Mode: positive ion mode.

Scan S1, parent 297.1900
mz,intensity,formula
297.1892,100,precursor
295.1675,6,
239.1403,3,
232.0852,3,
209.1336,3,
197.1071,5,
191.1237,4,
177.1134,11,
147.0988,27,
133.0844,54,C6H13O3+ loss of C7H16O4
113.9618,3,
103.0745,66,C5H11O2+ loss of C8H18O5
103.0271,3,
89.0587,34,C4H9O2+
Best ion formula, uncertain: C13H29O7+. This scan alone may not settle the call. (p = 0.80). Retention time: 3.4 min.
Structure candidates for C13H28O7 [M+H]+, most likely first: hexaethylene glycol monomethyl ether, COCCOCCOCCOCCOCCOCCO, p=0.32 | CC(O)COCCOCCOCCOCCOCCO, p=0.03 | none of these, p=0.65

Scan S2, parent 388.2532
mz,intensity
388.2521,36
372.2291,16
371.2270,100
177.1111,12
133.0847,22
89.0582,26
Best ion formula, uncertain: C16H38NO9+. This ion alone may not settle the call. Retention time: 3.4 min.

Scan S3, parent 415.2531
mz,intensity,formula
415.2533,100,precursor
401.6551,3,
401.1508,5,
400.6520,3,
399.1825,5,
371.2262,4,C16H35O9+ loss of C2H4O
327.2008,4,
266.1697,4,
265.1646,5,
239.1432,3,
221.1357,7,
221.0773,16,
216.1203,11,
200.1022,6,
199.0949,22,C10H15O4+
178.1128,3,
177.1110,22,C8H17O4+ (piece *CCOCCOCCOCCO)
140.0749,3,
139.0718,4,
134.0890,3,
133.0853,46,C6H13O3+ (piece *CCOCCOCCO)
89.0581,30,C4H9O2+ (piece *CCOCCO)
[M+H]+ of C18H38O10, probably Nonaethylene glycol, OCCOCCOCCOCCOCCOCCOCCOCCOCCO. (p = 0.79). Retention time: 3.4 min.
Structure candidates for C18H38O10 [M+H]+, most likely first: Nonaethylene glycol, OCCOCCOCCOCCOCCOCCOCCOCCOCCO, p=0.79 | OCCOCCOCCOCC(COCCO)COCCOCCOCCO, p=0.07 | OCCOCCOCCOCCOCCOCC(O)CCC(CO)(CO)CO, p=0.04 | none of these, p=0.10

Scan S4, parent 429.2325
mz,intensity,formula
429.2310,70,precursor
427.1244,16,
416.2550,12,
415.2518,100,
411.2205,12,C18H35O10+ loss of H2O
407.0930,12,
397.1542,11,
342.2046,12,
327.1367,12,
303.0714,11,
210.9595,11,
192.0928,14,C15H12+•
191.0862,15,
185.0956,10,C13H13O+
177.1103,20,C8H17O4+
147.1121,11,
147.0677,10,
134.0848,10,
133.0849,75,C6H13O3+
103.0384,50,C4H7O3+
90.0598,10,
89.0591,76,C4H9O2+
Best ion formula, uncertain: C18H37O11+. (p = 0.63). Retention time: 3.4 min.

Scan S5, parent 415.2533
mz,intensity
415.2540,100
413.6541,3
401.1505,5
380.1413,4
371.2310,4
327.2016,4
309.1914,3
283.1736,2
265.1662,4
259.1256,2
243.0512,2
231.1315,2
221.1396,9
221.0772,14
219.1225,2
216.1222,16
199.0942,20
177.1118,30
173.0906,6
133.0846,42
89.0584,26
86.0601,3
By mass alone: 173.0906 C7H13N2O3+, 89.0584 C4H9O2+, 86.0601 C4H8NO+. Formula: undetermined. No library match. Retention time: 3.5 min.

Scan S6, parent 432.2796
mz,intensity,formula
432.2779,56,precursor
416.2548,12,
415.2515,100,C18H39O10+ loss of NH3
237.0501,6,
233.0648,4,C9H13O7+ loss of C9H29NO3
221.1340,4,
178.1134,4,
177.1084,8,
133.0852,20,C6H13O3+
89.0585,31,C4H9O2+
Best ion formula, uncertain: C18H42NO10+. This ion alone may not settle the call. (p = 0.88). Retention time: 3.5 min.

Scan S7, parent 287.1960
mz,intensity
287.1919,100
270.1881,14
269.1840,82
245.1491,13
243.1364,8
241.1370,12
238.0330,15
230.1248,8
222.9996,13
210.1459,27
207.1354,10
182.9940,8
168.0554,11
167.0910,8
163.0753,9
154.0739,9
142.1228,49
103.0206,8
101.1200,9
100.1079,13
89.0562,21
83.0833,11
Precursor loses H2O to 269.1840, C3H6 to 245.1491. Formula: undetermined. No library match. Retention time: 3.5 min.

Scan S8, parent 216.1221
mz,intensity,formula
200.0988,20,
199.0958,100,C10H15O4+ loss of NH3
183.0587,4,
181.0813,9,
173.0809,4,
140.9973,4,
140.0792,5,
139.0745,36,C8H11O2+ loss of C2H7NO2
111.0796,6,C7H11O+ loss of C3H7NO3
Best ion formula, uncertain: C10H18NO4+. This ion alone may not settle the call. (p = 0.66). Retention time: 3.5 min.

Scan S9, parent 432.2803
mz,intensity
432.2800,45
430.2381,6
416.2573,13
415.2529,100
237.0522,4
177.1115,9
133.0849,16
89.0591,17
Precursor loses NH3 to 415.2529. By mass alone: 133.0849 C6H13O3+, 89.0591 C4H9O2+. Formula: undetermined. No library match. Retention time: 3.5 min.

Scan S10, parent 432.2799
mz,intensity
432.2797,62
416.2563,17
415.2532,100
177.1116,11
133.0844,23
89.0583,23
Best ion formula, uncertain: C18H42NO10+. This ion alone may not settle the call. Retention time: 3.6 min.

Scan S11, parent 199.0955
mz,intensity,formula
199.0957,100,precursor
181.0856,6,C10H13O3+ loss of H2O
140.0773,4,
139.0740,55,C8H11O2+ loss of C2H4O2
111.0785,12,
Best ion formula, uncertain: C10H15O4+. This ion alone may not settle the call. (p = 0.56). Retention time: 3.6 min.

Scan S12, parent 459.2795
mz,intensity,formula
459.2779,100,precursor
457.2977,3,
452.9167,4,
443.2115,8,
416.2623,3,
415.2608,6,
397.2093,8,
396.1250,4,
377.1374,4,
341.1934,3,C18H29O6+ loss of C2H14O5
309.1901,6,
265.1600,4,
263.1433,3,
221.1375,20,C10H21O5+ (piece *CCOCCOCCOCCOCCO)
178.1144,8,
177.1111,32,C8H17O4+ (piece *CCOCCOCCOCCO)
133.0850,32,C6H13O3+ (piece *CCOCCOCCO)
131.0700,7,C6H11O3+
120.0781,3,
103.0398,14,
90.0626,5,
89.0589,40,C4H9O2+ (piece *CCOCCO)
[M+H]+ of C20H42O11, probably decaethylene glycol, OCCOCCOCCOCCOCCOCCOCCOCCOCCOCCO. (p = 0.83). Retention time: 3.6 min.
Structure candidates for C20H42O11 [M+H]+, most likely first: decaethylene glycol, OCCOCCOCCOCCOCCOCCOCCOCCOCCOCCO, p=0.83 | COC(COCCOCCOCCOCCOCCOCCOCCOCCO)OC, p=0.04 | none of these, p=0.13

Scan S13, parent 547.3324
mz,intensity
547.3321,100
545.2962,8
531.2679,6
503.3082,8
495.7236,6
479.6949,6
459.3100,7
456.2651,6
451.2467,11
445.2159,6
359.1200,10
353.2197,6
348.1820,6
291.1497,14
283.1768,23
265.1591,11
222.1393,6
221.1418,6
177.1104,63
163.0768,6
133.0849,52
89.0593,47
By mass alone: 133.0849 C6H13O3+, 89.0593 C4H9O2+. Formula: undetermined. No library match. Retention time: 3.6 min.

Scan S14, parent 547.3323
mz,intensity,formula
547.3298,100,precursor
545.3093,5,
544.3137,6,
503.3136,4,
455.1577,5,
353.2123,10,
352.0981,5,
347.1227,5,
310.1902,5,
309.1909,9,
297.1919,4,
291.1501,7,
283.1738,5,C12H27O7+ (piece *OCCOCCOCCOCCOCCOCCO)
282.0865,4,
265.1640,10,
221.1367,6,C10H21O5+ (piece *CCOCCOCCOCCOCCO)
177.1109,39,C8H17O4+ (piece *CCOCCOCCOCCO)
154.0463,4,
133.0859,40,C6H13O3+ (piece *CCOCCOCCO)
90.0680,5,
89.0585,46,C4H9O2+ (piece *CCOCCO)
87.0476,5,
[M+H]+ of C24H50O13, probably dodecaethylene glycol, OCCOCCOCCOCCOCCOCCOCCOCCOCCOCCOCCOCCO. (p = 0.80). Retention time: 3.6 min.
Structure candidates for C24H50O13 [M+H]+, most likely first: dodecaethylene glycol, OCCOCCOCCOCCOCCOCCOCCOCCOCCOCCOCCOCCO, p=0.80 | OCCOCCOCCOCCOCCOCCCCOCCOCCOCCOCCOCCOO, p=0.03 | none of these, p=0.17

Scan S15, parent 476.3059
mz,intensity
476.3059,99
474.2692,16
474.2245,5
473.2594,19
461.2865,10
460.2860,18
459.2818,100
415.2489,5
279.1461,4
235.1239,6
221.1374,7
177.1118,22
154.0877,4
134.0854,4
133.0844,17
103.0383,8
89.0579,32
Best ion formula, uncertain: C20H46NO11+. Retention time: 3.7 min.

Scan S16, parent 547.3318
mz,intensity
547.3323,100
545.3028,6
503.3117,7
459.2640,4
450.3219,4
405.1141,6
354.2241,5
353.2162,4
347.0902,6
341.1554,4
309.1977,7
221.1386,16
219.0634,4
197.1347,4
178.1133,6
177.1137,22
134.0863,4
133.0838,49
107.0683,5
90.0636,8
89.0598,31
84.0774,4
By mass alone: 89.0598 C4H9O2+. Formula: undetermined. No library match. Retention time: 3.7 min.

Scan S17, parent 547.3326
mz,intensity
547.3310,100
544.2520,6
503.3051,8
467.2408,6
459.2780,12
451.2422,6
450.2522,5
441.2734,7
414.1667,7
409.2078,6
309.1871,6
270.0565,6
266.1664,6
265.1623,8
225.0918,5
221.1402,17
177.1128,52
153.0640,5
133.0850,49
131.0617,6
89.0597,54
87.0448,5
[M+H]+ of C24H50O13, probably dodecaethylene glycol, OCCOCCOCCOCCOCCOCCOCCOCCOCCOCCOCCOCCO. Retention time: 3.7 min.

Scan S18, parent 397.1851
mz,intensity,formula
395.2179,6,
200.1002,12,
199.0951,100,C10H15O4+ loss of C10H14O4
181.0842,6,C10H13O3+
139.0752,19,C8H11O2+
Best ion formula, uncertain: C20H29O8+. This ion alone may not settle the call. (p = 0.82). Retention time: 3.8 min.

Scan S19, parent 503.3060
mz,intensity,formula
503.3040,100,precursor
501.1256,4,
487.2366,12,
485.2795,3,
483.2454,4,
459.8373,4,
459.2790,4,
441.2331,6,
415.2537,7,
353.2169,4,
289.0407,3,
265.1664,8,
221.1417,19,
197.0783,4,
186.1304,3,
177.1111,39,C8H17O4+ (piece *CCOCCOCCOCCO)
175.0967,5,
139.0729,5,
133.0845,48,C6H13O3+ (piece *CCOCCOCCO)
131.0697,6,C6H11O3+
103.0377,7,C4H7O3+
89.0581,39,C4H9O2+ (piece *CCOCCO)
[M+H]+ of C22H46O12, probably undecaethylene glycol, OCCOCCOCCOCCOCCOCCOCCOCCOCCOCCOCCO. (p = 0.83). Retention time: 3.8 min.
Structure candidates for C22H46O12 [M+H]+, most likely first: undecaethylene glycol, OCCOCCOCCOCCOCCOCCOCCOCCOCCOCCOCCO, p=0.83 | none of these, p=0.17

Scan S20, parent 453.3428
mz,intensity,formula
453.3425,100,precursor
451.2501,25,
436.3372,3,
435.3318,8,C24H43N4O3+ loss of H2O
336.2276,2,
326.2819,2,C23H36N+ loss of CH9N3O4
226.1899,3,C12H24N3O+
210.1464,8,C10H18N4O+•
209.1639,6,C12H21N2O+
182.1528,5,C11H20NO+
100.1120,2,C6H14N+
Best ion formula, uncertain: C24H45N4O4+. (p = 0.80). Retention time: 3.8 min.

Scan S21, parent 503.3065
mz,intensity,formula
503.3057,100,precursor
459.2806,6,
443.2587,3,
415.2527,5,C18H39O10+ (piece *OCCOCCOCCOCCOCCOCCOCCOCCOCCO)
408.1695,3,
397.2521,5,
371.2283,3,
353.2184,2,
327.2020,4,
317.1195,2,
309.1895,4,C14H29O7+ (piece *CCOCCOCCOCCOCCOCCOCCO)
307.1402,3,
265.1648,5,
239.1468,4,C10H23O6+ (piece *OCCOCCOCCOCCOCCO)
221.1356,11,
199.0991,2,
177.1115,26,C8H17O4+ (piece *CCOCCOCCOCCO)
175.0947,3,C8H15O4+
157.1035,2,
133.0848,38,C6H13O3+ (piece *CCOCCOCCO)
89.0578,31,
87.0425,5,C4H7O2+
[M+H]+ of C22H46O12, probably undecaethylene glycol, OCCOCCOCCOCCOCCOCCOCCOCCOCCOCCOCCO. Class: Organooxygen compounds. This scan alone may not settle the call. (p = 0.78). Retention time: 3.8 min.
Structure candidates for C22H46O12 [M+H]+, most likely first: undecaethylene glycol, OCCOCCOCCOCCOCCOCCOCCOCCOCCOCCOCCO, p=0.78 | none of these, p=0.22

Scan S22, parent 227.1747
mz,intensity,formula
227.1741,100,precursor
222.0612,3,
218.1662,3,
213.1768,32,
210.1499,6,
209.1628,5,C12H21N2O+ loss of H2O
205.1792,6,
199.1795,19,C11H23N2O+ loss of CO
197.0760,2,
191.1113,2,
184.0225,2,
182.1528,5,C11H20NO+ loss of CH3NO
172.1523,4,
154.1219,3,C9H16NO+ loss of C3H7NO
141.1135,14,
128.0702,2,C6H10NO2+ loss of C6H13N
117.1273,2,C7H17O+ loss of C5H6N2O
110.0632,4,
100.1107,9,C6H14N+ loss of C6H9NO2
83.0849,4,C6H11+ loss of C6H12N2O2
83.0485,3,C5H7O+ loss of C7H16N2O
82.0630,4,
Best ion formula, uncertain: C12H23N2O2+. May be an in-source fragment. (p = 0.78). Retention time: 3.8 min.

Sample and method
Species named by the depositors: Sediment community
Instrument: maXis
Study design: Standards and controls accompanying a study of the metabolome of Belizean sediment. The runs include pure compound standards, a resin blank and sediment extracts made with different solvents.
Material: sediment extract
Extract: methanol
Method: maXis
Study: Standards and Controls Relating to Belizean Sediment Metabolome Analysis
